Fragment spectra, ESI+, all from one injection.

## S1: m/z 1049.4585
133.0649(11%) (C9H9O+) | 137.0599(75%) (C8H9O2+) | 151.0752(7%) (C9H11O2+) | 163.0753(27%) (C10H11O2+) | 164.0777(7%) | 203.1066(9%) (C13H15O2+) | 295.1325(30%) (C19H19O3+) | 327.1589(100%) (C20H23O4+) | 328.1629(20%) | 345.1696(77%) (C20H25O5+) | 346.1719(17%) | 363.1803(51%) (C20H27O6+) | 364.1852(10%) | 525.2299(6%)
Which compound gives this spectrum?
Best ion formula, uncertain: C52H73O22+. It comes off at 2.8 min.
Ranked candidates for C26H36O11 [2M+H]+: 30% Secoisolariciresinol monoglucoside, COc1cc(CC(CO)C(COC2OC(CO)C(O)C(O)C2O)Cc2ccc(O)c(OC)c2)ccc1O; 3% COc1cc(CC(CO)C(CO)Cc2ccc(OC3OC(CO)C(O)C(O)C3O)c(OC)c2)ccc1O; 67% not listed

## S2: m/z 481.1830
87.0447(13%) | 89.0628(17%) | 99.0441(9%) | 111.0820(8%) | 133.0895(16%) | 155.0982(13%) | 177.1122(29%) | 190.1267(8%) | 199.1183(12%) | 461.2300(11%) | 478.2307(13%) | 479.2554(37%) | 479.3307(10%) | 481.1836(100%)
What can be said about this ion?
Low-mass fragments fit 99.0441 C5H7O2+. It comes off at 3.6 min.

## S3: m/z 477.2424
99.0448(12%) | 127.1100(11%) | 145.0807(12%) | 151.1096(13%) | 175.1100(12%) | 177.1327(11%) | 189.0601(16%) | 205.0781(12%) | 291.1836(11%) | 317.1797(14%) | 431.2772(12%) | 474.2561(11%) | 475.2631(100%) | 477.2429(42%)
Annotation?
Unknown. It comes off at 4.5 min.
